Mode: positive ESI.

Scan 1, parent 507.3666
    44.0501/3.7
    45.0534/1.6
    83.0849/1.6 [C6H11+]
    125.0950/1.6 [C8H13O+]
    225.1098/1.4 [C10H18NaO4+]
    227.1254/33.6 [C10H20NaO4+]
    283.1898/2.6 [C16H27O4+]
    339.2509/23.5 [C18H36NaO4+]
    366.3078/2.6
    507.3652/100.0 [C28H52NaO6+ precursor]
Annotation: Best ion formula, uncertain: C28H52NaO6+. Estimated probability 0.59.

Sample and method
Species: Homo sapiens
Instrument: 6545 Q-TOF LC/MS
Dose: 40 uL injection
Dataset: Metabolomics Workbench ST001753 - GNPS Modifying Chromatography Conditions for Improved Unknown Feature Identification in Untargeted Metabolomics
Tags: GNPS
Repository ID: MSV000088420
